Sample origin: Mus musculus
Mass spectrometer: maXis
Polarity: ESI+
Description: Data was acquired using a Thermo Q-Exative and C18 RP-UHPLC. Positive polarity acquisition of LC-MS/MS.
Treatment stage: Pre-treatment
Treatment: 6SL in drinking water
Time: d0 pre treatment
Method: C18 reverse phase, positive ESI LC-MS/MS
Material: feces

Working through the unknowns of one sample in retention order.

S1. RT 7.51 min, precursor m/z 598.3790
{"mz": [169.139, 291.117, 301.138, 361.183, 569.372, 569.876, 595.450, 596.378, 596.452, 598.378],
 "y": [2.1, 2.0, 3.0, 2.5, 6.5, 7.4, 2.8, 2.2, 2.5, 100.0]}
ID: Formula: undetermined. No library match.

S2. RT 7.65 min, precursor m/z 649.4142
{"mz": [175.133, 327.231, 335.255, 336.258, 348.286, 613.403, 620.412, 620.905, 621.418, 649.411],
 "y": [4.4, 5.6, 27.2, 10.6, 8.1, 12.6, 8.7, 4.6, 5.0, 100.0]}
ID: Precursor loses CO to 621.418. Formula: undetermined. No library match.

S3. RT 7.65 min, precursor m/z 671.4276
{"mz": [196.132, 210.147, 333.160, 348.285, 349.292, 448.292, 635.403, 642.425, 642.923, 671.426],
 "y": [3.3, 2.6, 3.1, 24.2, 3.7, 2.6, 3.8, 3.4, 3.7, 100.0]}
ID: Precursor loses 2 H2O to 635.403. Formula: undetermined. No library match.

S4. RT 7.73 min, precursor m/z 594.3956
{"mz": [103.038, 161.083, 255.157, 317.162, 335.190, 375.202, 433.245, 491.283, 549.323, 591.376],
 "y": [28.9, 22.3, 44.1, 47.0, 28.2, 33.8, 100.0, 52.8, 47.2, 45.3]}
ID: Low-mass fragments fit 103.038 C4H7O3+. Formula: undetermined. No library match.

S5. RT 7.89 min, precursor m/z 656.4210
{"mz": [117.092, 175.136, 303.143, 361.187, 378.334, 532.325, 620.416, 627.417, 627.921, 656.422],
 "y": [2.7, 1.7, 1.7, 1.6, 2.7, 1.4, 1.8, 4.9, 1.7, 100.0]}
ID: Low-mass fragments fit 117.092 C6H13O2+. Formula: undetermined. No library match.

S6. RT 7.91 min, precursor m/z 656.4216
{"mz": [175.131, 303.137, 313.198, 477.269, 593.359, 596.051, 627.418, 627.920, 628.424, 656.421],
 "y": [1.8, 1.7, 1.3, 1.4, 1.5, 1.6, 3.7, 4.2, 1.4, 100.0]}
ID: Precursor loses CO to 628.424. Formula: undetermined. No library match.

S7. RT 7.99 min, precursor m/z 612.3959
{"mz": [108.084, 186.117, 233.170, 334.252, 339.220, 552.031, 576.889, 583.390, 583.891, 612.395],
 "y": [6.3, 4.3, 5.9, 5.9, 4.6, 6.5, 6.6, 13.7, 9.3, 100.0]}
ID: Formula: undetermined. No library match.

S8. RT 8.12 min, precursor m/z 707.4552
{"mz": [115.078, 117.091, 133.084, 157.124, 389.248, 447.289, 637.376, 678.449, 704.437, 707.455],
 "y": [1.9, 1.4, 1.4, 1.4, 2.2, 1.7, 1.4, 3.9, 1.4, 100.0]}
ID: Formula: undetermined. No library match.

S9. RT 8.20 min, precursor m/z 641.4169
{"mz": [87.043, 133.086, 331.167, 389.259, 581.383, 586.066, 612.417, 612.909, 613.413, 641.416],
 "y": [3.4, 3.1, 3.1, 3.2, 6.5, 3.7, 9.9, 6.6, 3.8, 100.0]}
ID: Low-mass fragments fit 87.043 C4H7O2+. Formula: undetermined. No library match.

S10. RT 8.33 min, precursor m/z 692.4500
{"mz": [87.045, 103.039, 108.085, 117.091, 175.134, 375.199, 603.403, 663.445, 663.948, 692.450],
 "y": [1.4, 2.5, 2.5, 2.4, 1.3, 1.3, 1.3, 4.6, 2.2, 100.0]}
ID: Low-mass fragments fit 103.039 C4H7O3+, 87.045 C4H7O2+. Formula: undetermined. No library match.

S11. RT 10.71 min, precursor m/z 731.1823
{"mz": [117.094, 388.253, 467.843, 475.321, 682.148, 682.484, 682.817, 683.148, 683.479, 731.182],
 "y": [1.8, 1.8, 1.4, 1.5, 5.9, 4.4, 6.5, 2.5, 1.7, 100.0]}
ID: Ion formula probably C32H36NaO18+. This scan alone may not settle the call.

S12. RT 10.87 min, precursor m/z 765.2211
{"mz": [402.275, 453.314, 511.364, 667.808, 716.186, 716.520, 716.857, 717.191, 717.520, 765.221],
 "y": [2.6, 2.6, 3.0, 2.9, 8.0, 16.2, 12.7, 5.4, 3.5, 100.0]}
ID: Ion formula probably C33H42NaO19+.

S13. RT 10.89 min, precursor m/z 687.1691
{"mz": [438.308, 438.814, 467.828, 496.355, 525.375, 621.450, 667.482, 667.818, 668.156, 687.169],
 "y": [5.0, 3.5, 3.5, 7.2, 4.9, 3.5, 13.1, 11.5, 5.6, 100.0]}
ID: Ion formula probably C34H32NaO14+.

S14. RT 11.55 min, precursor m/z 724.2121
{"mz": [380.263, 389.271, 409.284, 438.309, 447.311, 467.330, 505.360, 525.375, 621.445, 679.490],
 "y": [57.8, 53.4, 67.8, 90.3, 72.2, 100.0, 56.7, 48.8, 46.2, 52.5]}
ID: Formula: undetermined. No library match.

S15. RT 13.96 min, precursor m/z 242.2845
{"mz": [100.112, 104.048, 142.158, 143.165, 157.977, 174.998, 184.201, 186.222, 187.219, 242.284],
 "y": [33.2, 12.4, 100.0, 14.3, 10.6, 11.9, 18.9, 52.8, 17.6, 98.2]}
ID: Composition C16H36N+; not identified further. Class: Organonitrogen compounds. This scan alone may not settle the call. (p = 0.98).
Fragment ions: 100.112 C6H14N+; 142.158 C9H20N+; 186.222 C12H28N+; 242.284 C16H36N+ (precursor)
